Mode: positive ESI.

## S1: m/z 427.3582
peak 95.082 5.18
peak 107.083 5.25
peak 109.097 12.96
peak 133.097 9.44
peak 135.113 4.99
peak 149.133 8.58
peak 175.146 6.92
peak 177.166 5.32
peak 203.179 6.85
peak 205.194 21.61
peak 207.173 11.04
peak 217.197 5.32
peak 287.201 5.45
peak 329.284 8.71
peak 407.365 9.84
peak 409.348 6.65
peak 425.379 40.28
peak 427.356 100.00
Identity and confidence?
Ion formula probably C29H47O2+. Retention time: 5.9 min.

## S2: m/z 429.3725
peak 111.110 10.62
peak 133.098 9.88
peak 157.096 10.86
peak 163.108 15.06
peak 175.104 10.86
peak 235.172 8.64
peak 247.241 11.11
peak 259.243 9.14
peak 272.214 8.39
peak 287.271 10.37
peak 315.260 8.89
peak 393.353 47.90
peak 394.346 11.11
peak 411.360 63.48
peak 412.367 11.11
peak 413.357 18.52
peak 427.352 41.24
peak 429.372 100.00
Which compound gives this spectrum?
The ion is C29H49O2+. Retention time: 6.0 min.

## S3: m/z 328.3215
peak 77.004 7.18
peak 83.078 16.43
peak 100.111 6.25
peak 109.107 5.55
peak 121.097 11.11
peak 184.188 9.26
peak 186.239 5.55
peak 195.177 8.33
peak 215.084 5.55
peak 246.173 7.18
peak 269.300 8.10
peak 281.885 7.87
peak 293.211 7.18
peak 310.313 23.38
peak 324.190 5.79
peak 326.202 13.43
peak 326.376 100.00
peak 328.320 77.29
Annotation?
Ion formula probably C20H42NO2+. Retention time: 5.6 min.

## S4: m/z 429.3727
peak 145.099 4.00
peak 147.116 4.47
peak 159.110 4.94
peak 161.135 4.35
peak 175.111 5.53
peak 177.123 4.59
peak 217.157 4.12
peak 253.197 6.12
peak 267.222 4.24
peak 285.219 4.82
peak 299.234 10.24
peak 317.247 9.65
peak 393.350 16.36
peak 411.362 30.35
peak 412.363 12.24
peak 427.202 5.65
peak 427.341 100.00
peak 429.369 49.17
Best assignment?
Ion formula probably C29H49O2+. Retention time: 5.5 min.

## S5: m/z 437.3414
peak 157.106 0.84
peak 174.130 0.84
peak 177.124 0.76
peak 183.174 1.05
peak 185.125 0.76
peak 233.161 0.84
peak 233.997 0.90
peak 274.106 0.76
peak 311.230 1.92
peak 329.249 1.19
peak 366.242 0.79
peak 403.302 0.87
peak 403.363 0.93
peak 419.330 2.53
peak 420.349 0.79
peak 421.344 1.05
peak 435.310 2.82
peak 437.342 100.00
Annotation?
Ion formula probably C30H45O2+. A better scan would help confirm this. Retention time: 5.8 min.

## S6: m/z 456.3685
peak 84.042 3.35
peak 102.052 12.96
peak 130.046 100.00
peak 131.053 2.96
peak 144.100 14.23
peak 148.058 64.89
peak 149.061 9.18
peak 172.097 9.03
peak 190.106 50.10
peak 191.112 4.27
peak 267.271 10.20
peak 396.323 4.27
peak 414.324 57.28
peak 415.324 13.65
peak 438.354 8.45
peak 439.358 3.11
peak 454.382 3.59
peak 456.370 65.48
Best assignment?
Likely formula C26H49NO5 ([M+H]+, ion C26H50NO5+). Retention time: 5.6 min.

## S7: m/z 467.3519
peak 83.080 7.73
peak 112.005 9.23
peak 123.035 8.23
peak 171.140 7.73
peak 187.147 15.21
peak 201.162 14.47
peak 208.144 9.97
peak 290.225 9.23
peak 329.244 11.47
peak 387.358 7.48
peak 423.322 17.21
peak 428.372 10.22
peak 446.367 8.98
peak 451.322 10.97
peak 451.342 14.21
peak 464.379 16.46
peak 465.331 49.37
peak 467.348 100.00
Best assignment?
Ion formula probably C31H47O3+. A better scan would help confirm this. Retention time: 5.6 min.

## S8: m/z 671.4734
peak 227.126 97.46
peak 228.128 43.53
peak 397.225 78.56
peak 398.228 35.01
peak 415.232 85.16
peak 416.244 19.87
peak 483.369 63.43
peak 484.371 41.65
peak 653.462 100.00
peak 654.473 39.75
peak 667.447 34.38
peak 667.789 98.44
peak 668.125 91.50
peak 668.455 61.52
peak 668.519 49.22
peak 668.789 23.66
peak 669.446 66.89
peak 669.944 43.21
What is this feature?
The ion is C37H67O10+. A better scan would help confirm this. Retention time: 5.8 min.

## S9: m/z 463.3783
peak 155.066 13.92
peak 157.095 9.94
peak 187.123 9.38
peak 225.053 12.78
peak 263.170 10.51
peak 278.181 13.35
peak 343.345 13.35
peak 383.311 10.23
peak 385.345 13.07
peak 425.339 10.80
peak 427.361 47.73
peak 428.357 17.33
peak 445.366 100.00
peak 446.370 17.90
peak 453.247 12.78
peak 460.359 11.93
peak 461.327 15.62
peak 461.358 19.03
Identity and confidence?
Ion formula probably C29H51O4+. Retention time: 5.6 min.

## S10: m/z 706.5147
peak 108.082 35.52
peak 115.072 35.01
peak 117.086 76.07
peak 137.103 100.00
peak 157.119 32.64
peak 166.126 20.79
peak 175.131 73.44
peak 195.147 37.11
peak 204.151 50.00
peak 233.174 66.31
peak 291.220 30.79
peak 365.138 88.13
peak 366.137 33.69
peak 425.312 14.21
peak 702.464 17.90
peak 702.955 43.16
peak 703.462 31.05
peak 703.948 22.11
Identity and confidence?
Fragments with one fitting formula: 108.082 C7H10N+. No confident formula. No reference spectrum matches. Retention time: 5.9 min.

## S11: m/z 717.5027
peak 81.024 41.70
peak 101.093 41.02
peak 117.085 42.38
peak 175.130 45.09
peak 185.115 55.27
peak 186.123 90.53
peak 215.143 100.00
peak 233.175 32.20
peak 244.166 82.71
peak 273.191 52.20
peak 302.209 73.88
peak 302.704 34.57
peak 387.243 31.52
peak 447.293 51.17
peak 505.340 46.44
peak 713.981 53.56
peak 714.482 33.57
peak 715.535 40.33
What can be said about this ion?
No confident formula. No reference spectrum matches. Retention time: 6.0 min.

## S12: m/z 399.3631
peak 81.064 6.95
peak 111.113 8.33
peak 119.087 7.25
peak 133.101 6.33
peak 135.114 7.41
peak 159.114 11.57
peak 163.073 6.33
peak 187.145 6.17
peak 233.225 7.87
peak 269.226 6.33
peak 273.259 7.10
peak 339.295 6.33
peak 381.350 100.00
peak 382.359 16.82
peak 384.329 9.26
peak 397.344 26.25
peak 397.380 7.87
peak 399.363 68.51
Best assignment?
Ion formula probably C28H47O+. Class: Steroids and steroid derivatives. (p = 0.86). Retention time: 5.8 min.
Assigned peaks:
- 133.101 = C10H13+
- 233.225 = C17H29+
- 269.226 = C20H29+
- 273.259 = C20H33+
- 381.350 = C28H45+
- 399.363 = precursor
Candidates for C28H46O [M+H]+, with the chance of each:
- fecosterol, C=C(CCC(C)C1CCC2C3=C(CCC21C)C1(C)CCC(O)CC1CC3)C(C)C 25%
- episterol, C=C(CCC(C)C1CCC2C3=CCC4CC(O)CCC4(C)C3CCC21C)C(C)C 15%
- ergosta-5,7-dien-3betabeta-ol, CC(C)C(C)CCC(C)C1CCC2C3=CC=C4CC(O)CCC4(C)C3CCC21C 6%
- CC(C)C(C)CCC(C)C1CC=C2C3=CCC4CC(O)CCC4(C)C3CCC21C 3%
- C=C1CCC(=CC=C2CCCC3(C)C2CCC3C(C)CCCC(C)(C)C)CC1O 3%
- something else 48%

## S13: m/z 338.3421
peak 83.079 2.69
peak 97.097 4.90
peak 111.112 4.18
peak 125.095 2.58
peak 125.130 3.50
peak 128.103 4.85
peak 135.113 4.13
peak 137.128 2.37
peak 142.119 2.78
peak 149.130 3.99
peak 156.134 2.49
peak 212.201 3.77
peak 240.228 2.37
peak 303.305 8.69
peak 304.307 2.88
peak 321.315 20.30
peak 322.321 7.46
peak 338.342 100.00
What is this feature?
A weak lead: FA 22:1 amide, C22H43NO, [M+H]+. A better scan would help confirm this. (p = 0.51). Retention time: 5.9 min.
Assigned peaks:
- 125.095 = C8H13O+
- 149.130 = C11H17+
- 212.201 = C13H26NO+
- 303.305 = C22H39+
- 321.315 = C22H41O+
- 338.342 = precursor

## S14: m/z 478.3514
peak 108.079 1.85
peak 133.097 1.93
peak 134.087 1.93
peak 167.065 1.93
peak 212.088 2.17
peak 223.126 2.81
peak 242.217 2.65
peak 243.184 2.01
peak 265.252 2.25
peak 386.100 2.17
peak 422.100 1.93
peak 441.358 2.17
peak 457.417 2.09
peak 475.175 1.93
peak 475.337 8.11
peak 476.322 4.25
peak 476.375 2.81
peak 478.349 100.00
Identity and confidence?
The ion is C26H49NNaO5+. This ion alone may not settle the call. Retention time: 5.7 min.

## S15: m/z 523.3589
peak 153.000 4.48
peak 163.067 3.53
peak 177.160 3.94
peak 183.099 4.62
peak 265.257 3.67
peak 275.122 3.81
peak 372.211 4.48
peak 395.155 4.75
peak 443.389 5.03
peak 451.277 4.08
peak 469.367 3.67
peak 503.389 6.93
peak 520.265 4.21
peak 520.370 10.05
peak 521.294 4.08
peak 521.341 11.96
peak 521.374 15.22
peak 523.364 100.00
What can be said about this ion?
Ion formula probably C28H52NaO7+. A better scan would help confirm this. Retention time: 5.5 min.

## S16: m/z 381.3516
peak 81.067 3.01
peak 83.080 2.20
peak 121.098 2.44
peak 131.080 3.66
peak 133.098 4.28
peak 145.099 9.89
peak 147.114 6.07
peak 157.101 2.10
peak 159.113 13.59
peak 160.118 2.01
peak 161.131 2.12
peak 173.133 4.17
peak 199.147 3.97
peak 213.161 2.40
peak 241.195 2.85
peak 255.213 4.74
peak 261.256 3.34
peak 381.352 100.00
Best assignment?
Ion formula probably C28H45+. A better scan would help confirm this. Retention time: 5.9 min.

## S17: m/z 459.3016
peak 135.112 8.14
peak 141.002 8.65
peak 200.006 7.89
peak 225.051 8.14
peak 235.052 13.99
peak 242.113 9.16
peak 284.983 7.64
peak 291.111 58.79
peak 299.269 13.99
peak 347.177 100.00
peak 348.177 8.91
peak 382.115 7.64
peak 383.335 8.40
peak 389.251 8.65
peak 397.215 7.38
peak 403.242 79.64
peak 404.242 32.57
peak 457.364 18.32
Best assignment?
Ion formula probably C30H39N2O2+. A better scan would help confirm this. (p = 0.83). Retention time: 6.0 min.
Assigned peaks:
- 135.112 = C5H15N2O2+
- 291.111 = C18H15N2O2+
- 347.177 = C22H23N2O2+

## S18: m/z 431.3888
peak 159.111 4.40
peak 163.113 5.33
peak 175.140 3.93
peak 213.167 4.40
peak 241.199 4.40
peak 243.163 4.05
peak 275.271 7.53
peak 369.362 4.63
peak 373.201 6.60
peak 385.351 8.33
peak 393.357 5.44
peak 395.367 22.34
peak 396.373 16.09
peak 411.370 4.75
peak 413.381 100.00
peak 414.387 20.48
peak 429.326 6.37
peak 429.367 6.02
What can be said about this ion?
Ion formula probably C29H51O2+. Retention time: 5.7 min.

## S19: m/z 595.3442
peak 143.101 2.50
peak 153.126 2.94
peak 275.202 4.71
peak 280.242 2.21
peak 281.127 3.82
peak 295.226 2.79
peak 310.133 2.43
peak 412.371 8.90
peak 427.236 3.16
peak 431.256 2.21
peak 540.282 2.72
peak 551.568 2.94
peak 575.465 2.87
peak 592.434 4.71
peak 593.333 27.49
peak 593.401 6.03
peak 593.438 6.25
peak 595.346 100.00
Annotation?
Ion formula probably C30H52NaO10+. This ion alone may not settle the call. Retention time: 5.6 min.

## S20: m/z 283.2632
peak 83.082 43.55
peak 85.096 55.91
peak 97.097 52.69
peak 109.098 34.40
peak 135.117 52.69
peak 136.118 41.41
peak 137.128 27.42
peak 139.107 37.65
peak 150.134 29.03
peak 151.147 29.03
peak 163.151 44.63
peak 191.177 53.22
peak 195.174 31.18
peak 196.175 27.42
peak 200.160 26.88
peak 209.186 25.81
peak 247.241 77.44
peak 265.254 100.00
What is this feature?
The ion is C18H35O2+. Some main peaks are unassigned, so the spectrum may be mixed. Retention time: 5.5 min.

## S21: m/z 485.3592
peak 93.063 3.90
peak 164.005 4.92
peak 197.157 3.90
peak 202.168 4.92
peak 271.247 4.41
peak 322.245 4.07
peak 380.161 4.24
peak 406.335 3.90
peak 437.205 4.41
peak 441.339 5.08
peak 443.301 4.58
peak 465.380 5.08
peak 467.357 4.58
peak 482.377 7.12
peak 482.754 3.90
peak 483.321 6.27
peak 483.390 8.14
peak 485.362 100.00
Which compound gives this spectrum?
Ion formula probably C29H50NaO4+. This ion alone may not settle the call. Retention time: 5.6 min.

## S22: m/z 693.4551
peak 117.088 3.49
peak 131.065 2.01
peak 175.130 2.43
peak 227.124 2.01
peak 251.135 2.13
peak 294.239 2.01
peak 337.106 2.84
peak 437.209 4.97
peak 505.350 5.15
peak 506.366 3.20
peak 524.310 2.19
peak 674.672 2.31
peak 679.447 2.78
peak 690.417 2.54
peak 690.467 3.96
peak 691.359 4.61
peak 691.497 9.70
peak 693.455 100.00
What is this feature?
The ion is C37H66NaO10+. This ion alone may not settle the call. Retention time: 5.8 min.

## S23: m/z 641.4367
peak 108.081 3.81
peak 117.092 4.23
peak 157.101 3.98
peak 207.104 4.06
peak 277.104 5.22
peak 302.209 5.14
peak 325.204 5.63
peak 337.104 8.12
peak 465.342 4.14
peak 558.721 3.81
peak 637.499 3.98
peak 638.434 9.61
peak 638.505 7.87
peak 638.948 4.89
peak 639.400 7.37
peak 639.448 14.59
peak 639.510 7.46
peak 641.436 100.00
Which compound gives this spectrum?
Fragments with one fitting formula: 157.101 C12H13+, 117.092 C6H13O2+, 108.081 C7H10N+. No confident formula. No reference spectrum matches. Retention time: 5.6 min.

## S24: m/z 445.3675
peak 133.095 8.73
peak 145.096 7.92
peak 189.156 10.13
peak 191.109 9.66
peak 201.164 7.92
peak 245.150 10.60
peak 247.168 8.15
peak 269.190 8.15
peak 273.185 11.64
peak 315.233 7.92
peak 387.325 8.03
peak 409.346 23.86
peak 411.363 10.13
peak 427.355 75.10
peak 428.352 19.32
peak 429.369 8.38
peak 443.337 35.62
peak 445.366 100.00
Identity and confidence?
Ion formula probably C29H49O3+. (p = 0.90). Retention time: 5.6 min.
Assigned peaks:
- 201.164 = C15H21+
- 245.150 = C16H21O2+
- 247.168 = C16H23O2+
- 273.185 = C18H25O2+
- 315.233 = C21H31O2+
- 387.325 = C26H43O2+
- 409.346 = C29H45O+
- 427.355 = C29H47O2+
- 445.366 = precursor
Candidates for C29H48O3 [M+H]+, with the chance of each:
- CCC(CCC(C)C1CCC2C3=C(CCC21C)C1(C)CCC(O)CC12OC2C3O)C(C)C 4%
- 23-methylergosta-7, 22-diene-3beta, 5alpha, 6beta-triol, CC(=CC(C)C1CCC2C3=CC(O)C4(O)CC(O)CCC4(C)C3CCC21C)C(C)C(C)C 3%
- CCC(CCC(C)C1CCC2C1(C)CCC1C23C=CC2(CC(O)CCC12C)OO3)C(C)C 3%
- something else 90%

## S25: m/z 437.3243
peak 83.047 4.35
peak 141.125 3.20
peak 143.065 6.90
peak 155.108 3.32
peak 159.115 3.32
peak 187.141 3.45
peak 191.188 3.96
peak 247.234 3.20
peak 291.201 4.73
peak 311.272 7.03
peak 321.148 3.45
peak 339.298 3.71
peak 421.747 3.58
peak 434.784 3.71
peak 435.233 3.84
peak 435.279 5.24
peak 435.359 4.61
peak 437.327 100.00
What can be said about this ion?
Ion formula probably C24H46NaO5+. This ion alone may not settle the call. Retention time: 5.6 min.

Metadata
Species: Homo sapiens
Acquired on: maXis
Study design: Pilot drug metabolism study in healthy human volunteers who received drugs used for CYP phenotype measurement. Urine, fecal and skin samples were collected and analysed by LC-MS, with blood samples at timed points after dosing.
Run details: clinical group: healthy; material: skin
Dataset: DrugMetabolism
